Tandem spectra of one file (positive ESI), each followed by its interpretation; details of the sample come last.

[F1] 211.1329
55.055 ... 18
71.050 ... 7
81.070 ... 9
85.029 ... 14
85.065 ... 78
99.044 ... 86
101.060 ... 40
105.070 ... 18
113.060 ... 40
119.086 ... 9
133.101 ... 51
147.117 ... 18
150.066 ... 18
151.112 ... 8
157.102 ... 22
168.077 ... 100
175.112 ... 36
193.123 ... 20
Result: Likely formula C12H18O3 ([M+H]+, ion C12H19O3+). (p = 0.75). Elutes at 348 s.
Peak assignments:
- 193.123 C12H17O2+ (H2O lost)
- 175.112 C12H15O+ (2 H2O lost)
- 157.102 C12H13+ (3 H2O lost)
- 151.112 C10H15O+ (C2H4O2 lost)
- 147.117 C11H15+ (CH2O2 + H2O lost)
- 133.101 C10H13+ (C2H6O3 lost)
- 119.086 C9H11+ (C3H8O3 lost)
- 113.060 C6H9O2+ (C6H10O lost)
- 105.070 C8H9+ (C4H10O3 lost)
- 101.060 C5H9O2+ (C7H10O lost)
- 99.044 C5H7O2+ (C7H12O lost)
- 85.065 C5H9O+ (C7H10O2 lost)
- 85.029 C4H5O2+ (C8H14O lost)
- 81.070 C6H9+ (C6H10O3 lost)
- 71.050 C4H7O+ (C8H12O2 lost)
- 55.055 C4H7+ (C8H12O3 lost)

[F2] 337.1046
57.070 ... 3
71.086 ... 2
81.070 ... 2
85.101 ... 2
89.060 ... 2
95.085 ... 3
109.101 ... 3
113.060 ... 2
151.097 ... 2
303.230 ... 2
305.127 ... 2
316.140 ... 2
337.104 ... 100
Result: Tentative composition C18H18NaO5+. (p = 0.79). Elutes at 350 s.
Peak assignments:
- 337.104 C18H18NaO5+ precursor
- 113.060 C6H9O2+
- 109.101 C8H13+
- 95.085 C7H11+
- 85.101 C6H13+
- 81.070 C6H9+
- 71.086 C5H11+
- 57.070 C4H9+

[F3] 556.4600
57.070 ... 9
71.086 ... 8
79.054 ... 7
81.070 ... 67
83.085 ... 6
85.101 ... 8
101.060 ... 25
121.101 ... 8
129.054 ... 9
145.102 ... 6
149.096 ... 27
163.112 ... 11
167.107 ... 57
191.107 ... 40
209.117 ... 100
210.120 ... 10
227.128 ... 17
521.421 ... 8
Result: Likely formula C32H58O6 ([M+NH4]+, ion C32H62NO6+). (p = 0.81). Elutes at 351 s.
Peak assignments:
- 521.421 C32H57O5+ (H2O + NH3 lost)
- 227.128 C12H19O4+
- 209.117 C12H17O3+
- 191.107 C12H15O2+
- 167.107 C10H15O2+
- 163.112 C11H15O+
- 149.096 C10H13O+
- 145.102 C11H13+
- 129.054 C6H9O3+
- 121.101 C9H13+
- 101.060 C5H9O2+
- 85.101 C6H13+
- 83.085 C6H11+
- 81.070 C6H9+
- 79.054 C6H7+
- 71.086 C5H11+
- 57.070 C4H9+

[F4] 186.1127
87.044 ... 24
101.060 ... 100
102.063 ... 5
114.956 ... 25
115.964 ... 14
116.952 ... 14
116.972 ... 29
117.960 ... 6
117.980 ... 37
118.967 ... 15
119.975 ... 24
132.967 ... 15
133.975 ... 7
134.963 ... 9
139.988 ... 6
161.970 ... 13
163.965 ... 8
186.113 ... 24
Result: Tentative composition C9H16NO3+. Much of the strong signal is not assigned to this ion. Elutes at 357 s.

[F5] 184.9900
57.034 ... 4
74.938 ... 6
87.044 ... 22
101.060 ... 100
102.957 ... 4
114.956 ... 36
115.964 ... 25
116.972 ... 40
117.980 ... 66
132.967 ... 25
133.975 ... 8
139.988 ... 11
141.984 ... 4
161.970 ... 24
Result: Reads as inorganic or metal-containing ion. (p = 0.80). Elutes at 357 s.

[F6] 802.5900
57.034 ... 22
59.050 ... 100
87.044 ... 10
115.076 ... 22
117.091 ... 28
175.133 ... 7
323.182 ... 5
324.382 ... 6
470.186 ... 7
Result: Small ions: 87.044 C4H7O2+, 59.050 C3H7O+, 57.034 C3H5O+. Elutes at 359 s.

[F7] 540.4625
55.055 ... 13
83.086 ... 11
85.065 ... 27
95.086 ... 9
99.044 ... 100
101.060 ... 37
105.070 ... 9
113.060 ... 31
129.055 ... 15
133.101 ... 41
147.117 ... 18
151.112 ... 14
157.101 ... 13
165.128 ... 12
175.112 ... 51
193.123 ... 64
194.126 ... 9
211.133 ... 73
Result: Tentative composition C32H62NO5+. (p = 0.58). Elutes at 362 s.
Peak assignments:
- 211.133 C12H19O3+
- 193.123 C12H17O2+
- 175.112 C12H15O+
- 165.128 C11H17O+
- 157.101 C12H13+
- 151.112 C10H15O+
- 147.117 C11H15+
- 133.101 C10H13+
- 129.055 C6H9O3+
- 113.060 C6H9O2+
- 105.070 C8H9+
- 101.060 C5H9O2+
- 99.044 C5H7O2+
- 95.086 C7H11+
- 85.065 C5H9O+
- 83.086 C6H11+
- 55.055 C4H7+

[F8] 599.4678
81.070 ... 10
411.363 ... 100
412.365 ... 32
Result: Likely formula C38H62O5 ([M+H]+, ion C38H63O5+). Likely class: Steroids and steroid derivatives. (p = 0.79). Elutes at 364 s.
Possible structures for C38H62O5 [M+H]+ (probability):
- CCC(CCC(C)C1CCC2C3C(=O)C=C4CC(OC(=O)CCCCCCCC(=O)O)CCC4(C)C3CCC12C)C(C)C (in silico) (13%)
- CCCCCCCCCCCCC=CC12C(=O)OC3(C)OC4(C)OC(=O)C(=CC1CCCCCCCCCCCC)C4C32 (6%)
- something else (81%)
Peak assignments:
- 411.363 C29H47O+ (C9H16O4 lost)
- 81.070 C6H9+

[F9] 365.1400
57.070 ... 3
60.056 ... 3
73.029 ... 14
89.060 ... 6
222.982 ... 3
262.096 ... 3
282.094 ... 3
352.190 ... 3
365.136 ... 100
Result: Small ions: 89.060 C4H9O2+, 73.029 C3H5O2+, 57.070 C4H9+. Commonly read as 89.060 (polyethylene glycol unit), though other structures fit. Elutes at 368 s.

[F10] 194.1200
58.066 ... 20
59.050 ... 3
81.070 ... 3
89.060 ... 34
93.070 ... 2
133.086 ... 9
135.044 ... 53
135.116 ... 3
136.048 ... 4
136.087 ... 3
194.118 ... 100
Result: Likely formula C11H15NO2 ([M+H]+, ion C11H16NO2+). (p = 0.81). Elutes at 369 s.
Possible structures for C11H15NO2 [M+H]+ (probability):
- Butyl 4-aminobenzoate, CCCCOC(=O)c1ccc(N)cc1 (20%)
- pentyl pyridine-4-carboxylate, CCCCCOC(=O)c1ccncc1 (4%)
- something else (76%)
Peak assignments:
- 194.118 C11H16NO2+ precursor
- 135.116 C10H15+ (CHNO2 lost)
- 135.044 C8H7O2+ (C3H9N lost)
- 93.070 C7H9+ (C4H7NO2 lost)
- 81.070 C6H9+ (C5H7NO2 lost)
- 59.050 C3H7O+ (C8H9NO lost)
- 58.066 C3H8N+ (C8H8O2 lost)

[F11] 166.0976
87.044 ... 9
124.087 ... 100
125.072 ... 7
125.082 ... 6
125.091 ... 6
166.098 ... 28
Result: Likely formula C8H11N3O ([M+H]+, ion C8H12N3O+). (p = 0.87). Elutes at 369 s.
Possible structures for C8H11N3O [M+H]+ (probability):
- N-(2,5-dimethylpyrimidin-4-yl)acetamide, CC(=O)Nc1nc(C)ncc1C (in silico) (9%)
- CC(=O)Nc1cnc(C)nc1C (in silico) (4%)
- CC(=O)Nc1nc(C)cnc1C (in silico) (4%)
- something else (83%)
Peak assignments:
- 166.098 C8H12N3O+ precursor
- 125.072 C6H9N2O+ (C2H3N lost)
- 124.087 C6H10N3+ (C2H2O lost)

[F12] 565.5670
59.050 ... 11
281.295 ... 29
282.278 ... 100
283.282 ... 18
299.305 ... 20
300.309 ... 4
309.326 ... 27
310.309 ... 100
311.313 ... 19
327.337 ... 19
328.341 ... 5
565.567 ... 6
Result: [M+H]+ of C36H72N2O2; probably N-[2-(hexadecanoylamino)ethyl]octadecanamide, CCCCCCCCCCCCCCCCCC(=O)NCCNC(=O)CCCCCCCCCCCCCCC or a near isomer. Likely class: Fatty Acyls. (p = 0.73). Elutes at 371 s.
Possible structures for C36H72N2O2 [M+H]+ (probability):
- N-[2-(hexadecanoylamino)ethyl]octadecanamide, CCCCCCCCCCCCCCCCCC(=O)NCCNC(=O)CCCCCCCCCCCCCCC (73%)
- something else (27%)
Peak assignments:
- 565.567 C36H73N2O2+ precursor
- 327.337 C20H43N2O+
- 310.309 C20H40NO+
- 309.326 C20H41N2+
- 299.305 C18H39N2O+
- 282.278 C18H36NO+
- 281.295 C18H37N2+
- 59.050 C3H7O+

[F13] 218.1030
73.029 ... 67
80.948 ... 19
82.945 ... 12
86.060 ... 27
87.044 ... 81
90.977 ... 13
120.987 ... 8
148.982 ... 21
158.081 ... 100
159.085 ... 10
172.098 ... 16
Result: Likely formula C9H15NO5 ([M+H]+, ion C9H16NO5+). (p = 0.82). Elutes at 373 s.
Possible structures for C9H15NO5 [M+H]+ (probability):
- 2-[2-acetyloxyethyl(formyl)amino]ethyl acetate, CC(=O)OCCN(C=O)CCOC(C)=O (11%)
- something else (89%)
Peak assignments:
- 172.098 C8H14NO3+ (CH2O2 lost)
- 158.081 C7H12NO3+ (C2H4O2 lost)
- 87.044 C4H7O2+ (C5H9NO3 lost)
- 86.060 C4H8NO+ (C5H8O4 lost)
- 73.029 C3H5O2+ (C6H11NO3 lost)

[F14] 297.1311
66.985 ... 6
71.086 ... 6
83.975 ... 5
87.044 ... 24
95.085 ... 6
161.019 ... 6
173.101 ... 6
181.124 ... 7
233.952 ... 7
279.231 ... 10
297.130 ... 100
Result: Small ions: 95.085 C7H11+, 87.044 C4H7O2+, 71.086 C5H11+. Elutes at 374 s.

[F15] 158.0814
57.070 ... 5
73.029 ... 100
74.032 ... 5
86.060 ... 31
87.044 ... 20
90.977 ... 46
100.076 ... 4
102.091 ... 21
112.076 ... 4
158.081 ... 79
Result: Tentative composition C7H12NO3+. (p = 0.81). Elutes at 374 s.
Peak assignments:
- 158.081 C7H12NO3+ precursor
- 112.076 C6H10NO+ (CH2O2 lost)
- 102.091 C5H12NO+ (C2O2 lost)
- 100.076 C5H10NO+ (C2H2O2 lost)
- 87.044 C4H7O2+ (C3H5NO lost)
- 86.060 C4H8NO+ (C3H4O2 lost)
- 73.029 C3H5O2+ (C4H7NO lost)
- 57.070 C4H9+ (C3H3NO3 lost)

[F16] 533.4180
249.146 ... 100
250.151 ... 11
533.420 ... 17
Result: Tentative composition C31H58NaO5+. This scan alone may not settle the call. (p = 0.69). Elutes at 375 s.
Peak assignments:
- 533.420 C31H58NaO5+ precursor
- 249.146 C13H22NaO3+

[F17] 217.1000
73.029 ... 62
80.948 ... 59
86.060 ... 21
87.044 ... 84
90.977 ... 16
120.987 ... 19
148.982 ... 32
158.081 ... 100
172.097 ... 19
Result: Small ions: 87.044 C4H7O2+, 86.060 C4H8NO+, 73.029 C3H5O2+. Elutes at 378 s.

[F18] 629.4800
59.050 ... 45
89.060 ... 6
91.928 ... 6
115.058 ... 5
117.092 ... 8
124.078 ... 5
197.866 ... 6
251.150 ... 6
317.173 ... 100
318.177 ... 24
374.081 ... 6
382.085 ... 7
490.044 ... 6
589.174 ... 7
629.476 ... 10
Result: Small ions: 117.092 C6H13O2+, 89.060 C4H9O2+, 59.050 C3H7O+. Elutes at 379 s.

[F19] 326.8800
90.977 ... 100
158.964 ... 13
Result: Reads as inorganic or metal-containing ion. This scan alone may not settle the call. (p = 0.76). Elutes at 380 s.

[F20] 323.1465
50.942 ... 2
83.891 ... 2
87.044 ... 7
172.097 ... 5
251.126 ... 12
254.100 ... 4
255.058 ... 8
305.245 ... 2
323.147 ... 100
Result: Tentative composition C15H24NaO6+. This scan alone may not settle the call. Elutes at 380 s.

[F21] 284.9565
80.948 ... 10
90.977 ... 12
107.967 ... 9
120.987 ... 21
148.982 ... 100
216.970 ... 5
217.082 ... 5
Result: Reads as inorganic or metal-containing ion. (p = 0.80). Elutes at 382 s.

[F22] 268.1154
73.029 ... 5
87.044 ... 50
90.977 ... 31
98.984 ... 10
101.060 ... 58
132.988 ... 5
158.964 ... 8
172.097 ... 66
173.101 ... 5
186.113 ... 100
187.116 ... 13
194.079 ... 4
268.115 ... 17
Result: Likely formula C11H19NO5 ([M+Na]+, ion C11H19NNaO5+). Likely class: Carboxylic acids and derivatives. Another ion of the same compound would help confirm this. (p = 0.84). Elutes at 387 s.
Peak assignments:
- 268.115 C11H19NNaO5+ precursor
- 194.079 C8H13NNaO3+ (C3H6O2 lost)
- 186.113 C9H16NO3+ (C2H3NaO2 lost)
- 172.097 C8H14NO3+ (C3H5NaO2 lost)
- 101.060 C5H9O2+ (C6H10NNaO3 lost)
- 87.044 C4H7O2+ (C7H12NNaO3 lost)
- 73.029 C3H5O2+ (C8H14NNaO3 lost)

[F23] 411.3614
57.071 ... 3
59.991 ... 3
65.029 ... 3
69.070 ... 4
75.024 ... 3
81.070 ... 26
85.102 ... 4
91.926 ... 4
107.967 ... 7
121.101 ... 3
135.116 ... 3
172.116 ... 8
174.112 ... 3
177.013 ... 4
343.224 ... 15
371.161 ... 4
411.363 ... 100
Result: Tentative composition C29H47O+. This scan alone may not settle the call. Elutes at 389 s.

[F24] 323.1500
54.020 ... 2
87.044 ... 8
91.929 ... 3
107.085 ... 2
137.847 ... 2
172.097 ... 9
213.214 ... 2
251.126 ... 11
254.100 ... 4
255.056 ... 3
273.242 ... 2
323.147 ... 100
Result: Small ions: 107.085 C8H11+, 87.044 C4H7O2+. Elutes at 390 s.

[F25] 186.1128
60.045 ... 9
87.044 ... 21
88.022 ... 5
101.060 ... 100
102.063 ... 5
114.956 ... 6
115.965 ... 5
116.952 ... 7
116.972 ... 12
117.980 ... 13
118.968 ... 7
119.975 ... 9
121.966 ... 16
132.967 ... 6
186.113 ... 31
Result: Tentative composition C9H16NO3+. (p = 0.63). Elutes at 391 s.
Peak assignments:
- 186.113 C9H16NO3+ precursor
- 101.060 C5H9O2+ (C4H7NO lost)
- 87.044 C4H7O2+ (C5H9NO lost)
- 60.045 C2H6NO+ (C7H10O2 lost)

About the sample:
Source: Homo sapiens
Instrument: Q Exactive
Study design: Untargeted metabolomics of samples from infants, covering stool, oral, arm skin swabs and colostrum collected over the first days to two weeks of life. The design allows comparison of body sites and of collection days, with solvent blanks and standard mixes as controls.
This injection: method: C18 reverse phase, positive ESI, Q Exactive; material: arm skin swab; extract: ethanol-water (9:1); time: day 0
Tags: SEED, untargeted metabolomics, fecal
